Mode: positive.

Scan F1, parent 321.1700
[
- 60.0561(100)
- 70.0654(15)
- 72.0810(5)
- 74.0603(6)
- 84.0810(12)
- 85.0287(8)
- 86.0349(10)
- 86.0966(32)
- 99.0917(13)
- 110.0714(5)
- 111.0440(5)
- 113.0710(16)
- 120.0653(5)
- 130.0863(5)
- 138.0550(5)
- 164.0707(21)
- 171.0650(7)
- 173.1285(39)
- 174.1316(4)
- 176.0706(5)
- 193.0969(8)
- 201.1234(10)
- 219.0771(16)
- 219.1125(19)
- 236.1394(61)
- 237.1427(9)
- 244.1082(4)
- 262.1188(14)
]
Fragments with one fitting formula: 113.0710 C5H9N2O+, 99.0917 C5H11N2+, 86.0966 C5H12N+, 85.0287 C4H5O2+, 84.0810 C5H10N+, 74.0603 C3H8NO+, 70.0654 C4H8N+. Commonly read as 86.0966 (leucine or isoleucine immonium), though other structures fit. No confident formula. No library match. RT = 0.6 min

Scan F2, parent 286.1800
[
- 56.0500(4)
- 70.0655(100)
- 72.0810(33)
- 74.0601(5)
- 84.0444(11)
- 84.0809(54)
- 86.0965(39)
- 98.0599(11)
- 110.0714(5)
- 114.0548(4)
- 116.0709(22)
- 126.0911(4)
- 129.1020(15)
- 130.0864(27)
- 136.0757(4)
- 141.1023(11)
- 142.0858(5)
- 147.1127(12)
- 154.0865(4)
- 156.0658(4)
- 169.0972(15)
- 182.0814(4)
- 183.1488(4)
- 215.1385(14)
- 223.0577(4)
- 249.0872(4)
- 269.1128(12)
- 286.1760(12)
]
Fragments with one fitting formula: 116.0709 C5H10NO2+, 86.0965 C5H12N+, 84.0809 C5H10N+, 84.0444 C4H6NO+, 74.0601 C3H8NO+, 72.0810 C4H10N+, 70.0655 C4H8N+. Commonly read as 86.0965 (leucine or isoleucine immonium), 84.0809 (lysine or pipecolate immonium), 70.0655 (proline immonium), though other structures fit. Formula candidates: C18H24NO2+ 0.44. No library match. RT = 0.6 min

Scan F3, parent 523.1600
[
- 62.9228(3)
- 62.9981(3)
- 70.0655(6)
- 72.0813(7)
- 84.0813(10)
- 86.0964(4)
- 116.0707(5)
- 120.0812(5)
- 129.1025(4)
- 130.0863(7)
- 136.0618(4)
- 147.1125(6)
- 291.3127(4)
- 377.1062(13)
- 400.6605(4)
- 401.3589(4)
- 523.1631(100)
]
Fragments with one fitting formula: 120.0812 C8H10N+, 116.0707 C5H10NO2+, 86.0964 C5H12N+, 84.0813 C5H10N+, 72.0813 C4H10N+, 70.0655 C4H8N+. Commonly read as 120.0812 (phenylalanine immonium), 86.0964 (leucine or isoleucine immonium), 84.0813 (lysine or pipecolate immonium), though other structures fit. No confident formula. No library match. RT = 0.6 min

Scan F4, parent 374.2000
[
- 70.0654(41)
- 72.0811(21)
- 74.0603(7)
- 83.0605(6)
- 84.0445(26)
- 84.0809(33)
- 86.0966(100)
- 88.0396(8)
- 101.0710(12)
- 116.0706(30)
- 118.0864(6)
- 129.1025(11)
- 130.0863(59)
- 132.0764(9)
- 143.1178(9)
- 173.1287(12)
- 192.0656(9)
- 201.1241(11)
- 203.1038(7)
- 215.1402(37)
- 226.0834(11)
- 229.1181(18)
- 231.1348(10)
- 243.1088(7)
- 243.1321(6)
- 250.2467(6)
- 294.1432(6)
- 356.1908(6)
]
Fragments with one fitting formula: 118.0864 C5H12NO2+, 116.0706 C5H10NO2+, 101.0710 C4H9N2O+, 88.0396 C3H6NO2+, 86.0966 C5H12N+, 84.0809 C5H10N+, 84.0445 C4H6NO+, 83.0605 C4H7N2+, 74.0603 C3H8NO+, 72.0811 C4H10N+, 70.0654 C4H8N+. Commonly read as 86.0966 (leucine or isoleucine immonium), 84.0809 (lysine or pipecolate immonium), 84.0445 (glutamate or glutamine fragment), though other structures fit. No confident formula. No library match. RT = 0.8 min

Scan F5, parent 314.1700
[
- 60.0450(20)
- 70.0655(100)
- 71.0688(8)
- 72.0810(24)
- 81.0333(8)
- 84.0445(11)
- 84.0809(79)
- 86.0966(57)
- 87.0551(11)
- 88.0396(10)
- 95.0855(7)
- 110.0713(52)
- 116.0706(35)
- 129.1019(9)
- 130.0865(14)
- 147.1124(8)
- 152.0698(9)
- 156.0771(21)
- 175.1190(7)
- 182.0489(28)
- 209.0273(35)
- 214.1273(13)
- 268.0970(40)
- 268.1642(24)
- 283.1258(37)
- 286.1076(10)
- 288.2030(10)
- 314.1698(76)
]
Ion C14H24N3O5+, likely [M+H]+ of C14H23N3O5; structure open. Estimated probability 0.75. RT = 0.7 min.
Assigned peaks: 60.0450 C2H6NO+ | 70.0655 C4H8N+ | 72.0810 C4H10N+ | 81.0333 C5H5O+ | 84.0445 C4H6NO+ | 84.0809 C5H10N+ | 86.0966 C5H12N+ | 87.0551 C3H7N2O+ | 88.0396 C3H6NO2+ | 95.0855 C7H11+ | 110.0713 C5H8N3+ | 116.0706 C5H10NO2+ | 129.1019 C6H13N2O+ | 130.0865 C6H12NO2+ | 147.1124 C6H15N2O2+ | 152.0698 C8H10NO2+ | 156.0771 C6H10N3O2+ | 268.1642 C13H22N3O3+ loss of CH2O2 | 314.1698 C14H24N3O5+ (precursor)

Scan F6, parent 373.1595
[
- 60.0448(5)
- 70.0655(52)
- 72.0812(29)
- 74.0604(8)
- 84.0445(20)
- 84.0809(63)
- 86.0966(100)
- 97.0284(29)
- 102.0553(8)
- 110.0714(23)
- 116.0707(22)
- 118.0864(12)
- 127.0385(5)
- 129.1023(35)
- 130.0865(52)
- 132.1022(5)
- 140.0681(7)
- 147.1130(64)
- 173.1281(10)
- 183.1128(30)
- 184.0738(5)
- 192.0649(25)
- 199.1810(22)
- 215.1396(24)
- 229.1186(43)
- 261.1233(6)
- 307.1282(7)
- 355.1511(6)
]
Formula candidates: C16H25N2O8+ 0.54. If right, neutral C16H24N2O8, [M+H]+. Assuming C16H25N2O8+: main product ions: 355.1511 C16H23N2O7+, 307.1282 C15H19N2O5+, 261.1233 C14H17N2O3+, 229.1186 C10H17N2O4+, 215.1396 C10H19N2O3+, 192.0649 C10H10NO3+, 183.1128 C9H15N2O2+, 173.1281 C8H17N2O2+, 147.1130 C6H15N2O2+, 132.1022 C6H14NO2+, 130.0865 C6H12NO2+, 129.1023 C6H13N2O+, 127.0385 C6H7O3+, 118.0864 C5H12NO2+, 116.0707 C5H10NO2+, 102.0553 C4H8NO2+, 97.0284 C5H5O2+, 86.0966 C5H12N+, 84.0809 C5H10N+, 84.0445 C4H6NO+, 74.0604 C3H8NO+, 72.0812 C4H10N+, 70.0655 C4H8N+, 60.0448 C2H6NO+. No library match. RT = 0.7 min

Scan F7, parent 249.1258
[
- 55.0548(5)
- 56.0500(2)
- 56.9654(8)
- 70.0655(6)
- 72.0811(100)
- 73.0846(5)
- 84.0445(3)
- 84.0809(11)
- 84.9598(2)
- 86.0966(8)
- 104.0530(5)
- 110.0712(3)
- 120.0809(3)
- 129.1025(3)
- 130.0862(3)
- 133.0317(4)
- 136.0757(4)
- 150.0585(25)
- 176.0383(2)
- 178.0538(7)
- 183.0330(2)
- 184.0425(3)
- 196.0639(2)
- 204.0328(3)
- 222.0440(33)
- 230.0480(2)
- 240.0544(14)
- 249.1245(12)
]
[M+H]+ of C10H20N2O3S; probably CSCCC(NC(=O)C(N)C(C)C)C(=O)O or a near isomer. Class: Carboxylic acids and derivatives. Estimated probability 0.71. RT = 0.6 min.
Ranked candidates for C10H20N2O3S [M+H]+: CSCCC(NC(=O)C(N)C(C)C)C(=O)O, p=0.71 | not listed, p=0.29
Assigned peaks: 55.0548 C4H7+ | 70.0655 C4H8N+ | 72.0811 C4H10N+ | 84.0809 C5H10N+ | 86.0966 C5H12N+ | 104.0530 C4H10NS+ | 150.0585 C5H12NO2S+ loss of C5H9NO | 178.0538 C6H12NO3S+ loss of C4H9N | 249.1245 C10H21N2O3S+ (precursor)

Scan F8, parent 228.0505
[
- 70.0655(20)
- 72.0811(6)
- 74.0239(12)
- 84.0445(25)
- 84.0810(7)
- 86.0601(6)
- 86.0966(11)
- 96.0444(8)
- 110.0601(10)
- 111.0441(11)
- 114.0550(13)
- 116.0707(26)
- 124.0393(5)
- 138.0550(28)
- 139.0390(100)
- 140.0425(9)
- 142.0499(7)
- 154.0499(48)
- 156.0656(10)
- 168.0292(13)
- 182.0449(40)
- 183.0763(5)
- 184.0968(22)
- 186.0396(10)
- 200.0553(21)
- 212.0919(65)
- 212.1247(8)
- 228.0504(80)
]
Ion C9H10NO6+, likely [M+H]+ of C9H9NO6; structure open. Estimated probability 0.77. RT = 0.6 min.
Assigned peaks: 74.0239 C2H4NO2+ | 84.0445 C4H6NO+ | 96.0444 C5H6NO+ | 110.0601 C6H8NO+ | 111.0441 C6H7O2+ | 114.0550 C5H8NO2+ | 124.0393 C6H6NO2+ | 138.0550 C7H8NO2+ loss of C2H2O4 | 139.0390 C7H7O3+ loss of C2H3NO3 | 142.0499 C6H8NO3+ loss of C3H2O3 | 154.0499 C7H8NO3+ loss of C2H2O3 | 156.0656 C7H10NO3+ loss of C2O3 | 168.0292 C7H6NO4+ loss of C2H4O2 | 182.0449 C8H8NO4+ loss of CH2O2 | 186.0396 C7H8NO5+ loss of C2H2O | 200.0553 C8H10NO5+ loss of CO | 228.0504 C9H10NO6+ (precursor)

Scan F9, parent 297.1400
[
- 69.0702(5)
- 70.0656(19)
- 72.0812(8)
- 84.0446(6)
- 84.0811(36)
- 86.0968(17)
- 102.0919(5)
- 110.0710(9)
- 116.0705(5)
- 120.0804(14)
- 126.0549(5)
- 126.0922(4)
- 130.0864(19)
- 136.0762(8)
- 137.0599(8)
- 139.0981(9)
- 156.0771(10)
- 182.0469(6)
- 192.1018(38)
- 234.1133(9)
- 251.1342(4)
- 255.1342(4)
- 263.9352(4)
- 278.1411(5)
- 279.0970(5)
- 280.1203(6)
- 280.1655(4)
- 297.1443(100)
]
Neutral losses: CH2O2 to 251.1342. Fragments with one fitting formula: 126.0922 C7H12NO+, 116.0705 C5H10NO2+, 86.0968 C5H12N+, 84.0811 C5H10N+, 84.0446 C4H6NO+, 72.0812 C4H10N+, 70.0656 C4H8N+, 69.0702 C5H9+. Commonly read as 86.0968 (leucine or isoleucine immonium), 84.0811 (lysine or pipecolate immonium), 70.0656 (proline immonium), though other structures fit. No confident formula. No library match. RT = 0.8 min

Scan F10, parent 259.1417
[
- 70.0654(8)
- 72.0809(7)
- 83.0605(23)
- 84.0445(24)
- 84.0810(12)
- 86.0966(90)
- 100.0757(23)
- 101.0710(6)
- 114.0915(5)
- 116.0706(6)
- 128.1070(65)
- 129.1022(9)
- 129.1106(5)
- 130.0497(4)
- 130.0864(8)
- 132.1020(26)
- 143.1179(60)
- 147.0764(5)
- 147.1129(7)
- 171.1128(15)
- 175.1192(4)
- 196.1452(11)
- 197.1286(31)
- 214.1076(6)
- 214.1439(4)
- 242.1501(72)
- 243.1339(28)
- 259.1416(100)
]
Ion C13H20N2NaO2+, likely [M+Na]+ of C13H20N2O2; structure open. Another ion of the same compound would help confirm this. Estimated probability 0.78. RT = 0.7 min.
Assigned peaks: 70.0654 C4H8N+ | 72.0809 C4H10N+ | 83.0605 C4H7N2+ | 84.0445 C4H6NO+ | 84.0810 C5H10N+ | 86.0966 C5H12N+ | 100.0757 C5H10NO+ | 101.0710 C4H9N2O+ | 114.0915 C6H12NO+ | 116.0706 C5H10NO2+ | 128.1070 C7H14NO+ | 129.1022 C6H13N2O+ | 130.0864 C6H12NO2+ | 132.1020 C6H14NO2+ | 143.1179 C7H15N2O+ | 147.1129 C6H15N2O2+ | 171.1128 C8H15N2O2+ loss of C5H5Na | 175.1192 C9H16N2Na+ loss of C4H4O2 | 259.1416 C13H20N2NaO2+ (precursor)

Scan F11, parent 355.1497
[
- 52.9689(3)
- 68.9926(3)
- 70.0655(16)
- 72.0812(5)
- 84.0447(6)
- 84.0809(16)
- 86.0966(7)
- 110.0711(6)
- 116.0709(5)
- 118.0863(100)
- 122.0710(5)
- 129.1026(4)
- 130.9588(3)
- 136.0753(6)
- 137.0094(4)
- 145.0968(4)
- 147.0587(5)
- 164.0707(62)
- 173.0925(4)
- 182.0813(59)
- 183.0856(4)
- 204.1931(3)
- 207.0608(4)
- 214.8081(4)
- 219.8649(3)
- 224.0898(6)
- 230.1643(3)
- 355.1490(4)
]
Ion C16H23N2O7+, likely [M+H]+ of C16H22N2O7; structure open. This scan alone may not settle the call. Estimated probability 0.76. RT = 0.8 min.
Assigned peaks: 70.0655 C4H8N+ | 72.0812 C4H10N+ | 84.0447 C4H6NO+ | 84.0809 C5H10N+ | 86.0966 C5H12N+ | 116.0709 C5H10NO2+ | 118.0863 C5H12NO2+ | 136.0753 C8H10NO+ | 164.0707 C9H10NO2+ | 173.0925 C7H13N2O3+ | 182.0813 C9H12NO3+ | 355.1490 C16H23N2O7+ (precursor)

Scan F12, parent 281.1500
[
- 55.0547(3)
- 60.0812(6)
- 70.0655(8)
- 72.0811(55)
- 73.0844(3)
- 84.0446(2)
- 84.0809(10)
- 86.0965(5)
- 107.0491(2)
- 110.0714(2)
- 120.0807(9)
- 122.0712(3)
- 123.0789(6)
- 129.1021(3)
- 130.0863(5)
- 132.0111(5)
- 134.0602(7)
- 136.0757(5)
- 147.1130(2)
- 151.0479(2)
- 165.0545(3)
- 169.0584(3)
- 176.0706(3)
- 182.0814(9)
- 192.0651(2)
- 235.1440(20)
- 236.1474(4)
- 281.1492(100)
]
Tentatively Val-Tyr, CC(C)C(N)C(=O)NC(Cc1ccc(O)cc1)C(=O)O or a related isomer (C14H20N2O4, [M+H]+). Estimated probability 0.70. RT = 0.6 min.
Ranked candidates for C14H20N2O4 [M+H]+: Val-Tyr, CC(C)C(N)C(=O)NC(Cc1ccc(O)cc1)C(=O)O, p=0.70 | not listed, p=0.30
Assigned peaks: 55.0547 C4H7+ | 60.0812 C3H10N+ | 70.0655 C4H8N+ | 72.0811 C4H10N+ | 84.0446 C4H6NO+ | 84.0809 C5H10N+ | 86.0965 C5H12N+ | 107.0491 C7H7O+ | 120.0807 C8H10N+ | 129.1021 C6H13N2O+ | 130.0863 C6H12NO2+ | 134.0602 C8H8NO+ | 136.0757 C8H10NO+ | 165.0545 C9H9O3+ | 176.0706 C10H10NO2+ | 182.0814 C9H12NO3+ loss of C5H9NO | 235.1440 C13H19N2O2+ loss of CH2O2 | 281.1492 C14H21N2O4+ (precursor)

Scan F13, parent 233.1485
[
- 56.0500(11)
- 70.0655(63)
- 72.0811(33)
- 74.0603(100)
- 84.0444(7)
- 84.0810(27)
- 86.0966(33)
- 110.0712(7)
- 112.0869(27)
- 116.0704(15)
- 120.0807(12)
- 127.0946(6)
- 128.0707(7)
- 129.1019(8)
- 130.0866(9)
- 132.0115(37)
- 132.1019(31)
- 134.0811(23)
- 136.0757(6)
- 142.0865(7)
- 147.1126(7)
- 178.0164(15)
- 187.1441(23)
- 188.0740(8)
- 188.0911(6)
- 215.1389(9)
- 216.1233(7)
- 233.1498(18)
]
Tentatively Threonylleucine, CC(C)CC(NC(=O)C(N)C(C)O)C(=O)O or a related isomer (C10H20N2O4, [M+H]+). Estimated probability 0.51. RT = 0.6 min.
Assigned peaks: 56.0500 C3H6N+ | 70.0655 C4H8N+ | 72.0811 C4H10N+ | 74.0603 C3H8NO+ | 84.0444 C4H6NO+ | 84.0810 C5H10N+ | 86.0966 C5H12N+ | 116.0704 C5H10NO2+ | 120.0807 C8H10N+ | 128.0707 C6H10NO2+ | 129.1019 C6H13N2O+ | 130.0866 C6H12NO2+ | 132.1019 C6H14NO2+ | 134.0811 C5H12NO3+ loss of C5H9NO | 136.0757 C8H10NO+ loss of C2H11NO3 | 142.0865 C7H12NO2+ loss of C3H9NO2 | 147.1126 C6H15N2O2+ loss of C4H6O2 | 187.1441 C9H19N2O2+ loss of CH2O2 | 188.0911 C8H14NO4+ loss of C2H7N | 215.1389 C10H19N2O3+ loss of H2O | 216.1233 C10H18NO4+ loss of NH3 | 233.1498 C10H21N2O4+ (precursor)

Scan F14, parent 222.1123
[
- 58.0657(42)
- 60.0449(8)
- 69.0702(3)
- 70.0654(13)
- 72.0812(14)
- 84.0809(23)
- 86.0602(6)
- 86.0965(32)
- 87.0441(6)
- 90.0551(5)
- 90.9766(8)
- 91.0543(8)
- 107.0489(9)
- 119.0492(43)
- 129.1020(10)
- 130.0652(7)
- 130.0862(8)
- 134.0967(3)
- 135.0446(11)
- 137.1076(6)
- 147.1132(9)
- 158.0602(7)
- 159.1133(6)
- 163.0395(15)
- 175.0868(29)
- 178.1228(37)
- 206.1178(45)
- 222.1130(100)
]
Ion C12H16NO3+, likely [M+H]+ of C12H15NO3; structure open. Estimated probability 0.88. RT = 0.6 min.
Assigned peaks: 58.0657 C3H8N+ | 60.0449 C2H6NO+ | 69.0702 C5H9+ | 70.0654 C4H8N+ | 72.0812 C4H10N+ | 84.0809 C5H10N+ | 86.0602 C4H8NO+ | 86.0965 C5H12N+ | 87.0441 C4H7O2+ | 90.0551 C3H8NO2+ | 91.0543 C7H7+ | 107.0489 C7H7O+ | 119.0492 C8H7O+ | 130.0652 C9H8N+ loss of C3H8O3 | 130.0862 C6H12NO2+ loss of C6H4O | 134.0967 C9H12N+ loss of C3H4O3 | 135.0446 C8H7O2+ loss of C4H9NO | 158.0602 C10H8NO+ loss of C2H8O2 | 163.0395 C9H7O3+ loss of C3H9N | 178.1228 C11H16NO+ loss of CO2 | 222.1130 C12H16NO3+ (precursor)

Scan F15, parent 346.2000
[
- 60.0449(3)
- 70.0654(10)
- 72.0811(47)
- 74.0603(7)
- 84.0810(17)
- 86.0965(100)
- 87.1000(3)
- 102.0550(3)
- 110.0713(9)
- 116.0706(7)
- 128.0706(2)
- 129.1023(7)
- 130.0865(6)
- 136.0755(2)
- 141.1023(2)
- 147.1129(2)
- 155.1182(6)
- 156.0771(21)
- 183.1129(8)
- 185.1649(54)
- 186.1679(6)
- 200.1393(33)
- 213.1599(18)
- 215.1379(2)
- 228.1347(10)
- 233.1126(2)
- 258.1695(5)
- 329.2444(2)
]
Ion C15H28N3O6+, likely [M+H]+ of C15H27N3O6; structure open. Estimated probability 0.94. RT = 0.6 min.
Ranked candidates for C15H27N3O6 [M+H]+: Val-Leu-Asp, CC(C)CC(NC(=O)C(N)C(C)C)C(=O)NC(CC(=O)O)C(=O)O, p=0.11 | Val-Ile-Asp, CCC(C)C(NC(=O)C(N)C(C)C)C(=O)NC(CC(=O)O)C(=O)O, p=0.05 | Leu-Val-Asp, CC(C)CC(N)C(=O)NC(C(=O)NC(CC(=O)O)C(=O)O)C(C)C, p=0.03 | not listed, p=0.81
Assigned peaks: 70.0654 C4H8N+ | 72.0811 C4H10N+ | 74.0603 C3H8NO+ | 84.0810 C5H10N+ | 86.0965 C5H12N+ | 110.0713 C5H8N3+ | 116.0706 C5H10NO2+ | 129.1023 C6H13N2O+ | 130.0865 C6H12NO2+ | 155.1182 C8H15N2O+ | 156.0771 C6H10N3O2+ | 183.1129 C9H15N2O2+ | 185.1649 C10H21N2O+ | 200.1393 C9H18N3O2+ | 213.1599 C11H21N2O2+ | 228.1347 C10H18N3O3+ | 258.1695 C13H24NO4+ loss of C2H4N2O2

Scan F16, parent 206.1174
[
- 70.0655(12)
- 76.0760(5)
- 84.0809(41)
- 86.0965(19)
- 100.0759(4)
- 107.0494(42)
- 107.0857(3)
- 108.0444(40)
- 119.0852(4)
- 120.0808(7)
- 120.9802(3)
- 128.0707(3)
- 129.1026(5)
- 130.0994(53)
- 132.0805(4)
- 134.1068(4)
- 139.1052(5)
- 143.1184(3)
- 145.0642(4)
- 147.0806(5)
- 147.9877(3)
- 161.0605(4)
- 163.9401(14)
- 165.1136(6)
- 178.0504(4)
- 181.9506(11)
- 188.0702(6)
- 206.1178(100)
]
Composition C12H16NO2+; not identified further. Estimated probability 0.98. RT = 0.7 min.
Ranked candidates for C12H15NO2 [M+H]+: N-cyclopropyl-3-(4-hydroxyphenyl)propanamide, O=C(CCc1ccc(O)cc1)NC1CC1, p=0.41 | not listed, p=0.59
Assigned peaks: 70.0655 C4H8N+ | 76.0760 C3H10NO+ | 84.0809 C5H10N+ | 86.0965 C5H12N+ | 100.0759 C5H10NO+ | 107.0494 C7H7O+ loss of C5H9NO | 107.0857 C8H11+ loss of C4H5NO2 | 108.0444 C6H6NO+ loss of C6H10O | 119.0852 C9H11+ loss of C3H5NO2 | 120.0808 C8H10N+ loss of C4H6O2 | 128.0707 C6H10NO2+ loss of C6H6 | 132.0805 C9H10N+ loss of C3H6O2 | 145.0642 C10H9O+ loss of C2H7NO | 147.0806 C10H11O+ loss of C2H5NO | 161.0605 C10H9O2+ loss of C2H7N | 206.1178 C12H16NO2+ (precursor)

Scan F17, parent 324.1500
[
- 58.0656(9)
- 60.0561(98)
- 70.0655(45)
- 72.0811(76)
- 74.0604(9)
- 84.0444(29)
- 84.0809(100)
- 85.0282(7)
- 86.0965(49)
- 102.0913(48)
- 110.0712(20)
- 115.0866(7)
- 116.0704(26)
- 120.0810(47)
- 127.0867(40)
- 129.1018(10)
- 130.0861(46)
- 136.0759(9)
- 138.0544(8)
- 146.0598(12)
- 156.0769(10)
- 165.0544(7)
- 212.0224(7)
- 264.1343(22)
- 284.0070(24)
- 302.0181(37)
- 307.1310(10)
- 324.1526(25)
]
Fragments with one fitting formula: 120.0810 C8H10N+, 116.0704 C5H10NO2+, 115.0866 C5H11N2O+, 86.0965 C5H12N+, 85.0282 C4H5O2+, 84.0809 C5H10N+, 84.0444 C4H6NO+, 74.0604 C3H8NO+, 72.0811 C4H10N+, 70.0655 C4H8N+, 58.0656 C3H8N+. Commonly read as 120.0810 (phenylalanine immonium), 86.0965 (leucine or isoleucine immonium), 84.0809 (lysine or pipecolate immonium), though other structures fit. No confident formula. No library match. RT = 0.6 min

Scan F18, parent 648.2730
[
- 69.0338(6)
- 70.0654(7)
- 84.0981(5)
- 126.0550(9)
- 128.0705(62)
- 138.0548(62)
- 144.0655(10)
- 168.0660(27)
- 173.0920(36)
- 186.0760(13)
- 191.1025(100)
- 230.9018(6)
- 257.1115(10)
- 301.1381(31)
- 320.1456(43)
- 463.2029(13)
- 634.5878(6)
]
Ion C26H42N5O14+, likely [M+H]+ of C26H41N5O14; structure open. Estimated probability 0.79. RT = 0.6 min.
Ranked candidates: CC(=O)NC1C2OCC(O2)C(O)C1OC(C)C(=O)NC(C)C(=O)NC(CCC(=O)NC(CCCC(N)C(=O)O)C(=O)O)C(=O)O as [M+H]+, p=0.21 | CC(=O)NC1C(O)OC(CO)C(O)C1OC(C)C(=O)NC(C)C(=O)NC(CCC(=O)NC(CCCC(N)C(=O)O)C(=O)O)C(=O)O as [M+H-H2O]+, p=0.13 | not listed, p=0.66
Assigned peaks: 69.0338 C4H5O+ | 70.0654 C4H8N+ | 126.0550 C6H8NO2+ | 128.0705 C6H10NO2+ | 138.0548 C7H8NO2+ | 144.0655 C6H10NO3+ | 168.0660 C8H10NO3+ | 173.0920 C7H13N2O3+ | 191.1025 C7H15N2O4+

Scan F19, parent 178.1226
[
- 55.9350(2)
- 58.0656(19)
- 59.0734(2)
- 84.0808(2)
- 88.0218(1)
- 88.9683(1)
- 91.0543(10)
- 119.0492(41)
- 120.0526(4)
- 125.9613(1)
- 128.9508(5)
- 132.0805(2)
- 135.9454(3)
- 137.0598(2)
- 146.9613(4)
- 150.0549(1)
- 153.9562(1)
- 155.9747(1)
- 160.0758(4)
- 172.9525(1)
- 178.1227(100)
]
Tentatively trimethyl(phenacyl)azanium, C[N+](C)(C)CC(=O)c1ccccc1 or a related isomer (C11H16NO, [M]+). Estimated probability 0.51. RT = 0.7 min.
Ranked candidates for C11H16NO [M]+: trimethyl(phenacyl)azanium, C[N+](C)(C)CC(=O)c1ccccc1, p=0.22 | not listed, p=0.78
Assigned peaks: 58.0656 C3H8N+ | 91.0543 C7H7+ loss of C4H9NO | 119.0492 C8H7O+ loss of C3H9N | 132.0805 C9H10N+ loss of C2H6O | 178.1227 C11H16NO+ (precursor)

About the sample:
Source: Mus musculus
Mass spectrometer: Q Exactive
Preparation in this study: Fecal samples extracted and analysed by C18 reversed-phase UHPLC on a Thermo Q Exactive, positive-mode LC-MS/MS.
Strain: C57BL/6N
Treatment: control (no sleep disruption)
Medium: regular chow diet
Method: C18 RP UHPLC, Q Exactive, positive mode
Material: feces
Latitude and longitude as deposited: 42.06 N, 87.67 W
Time: day 2 of sleep disruption
Study: ONR MouseStudy
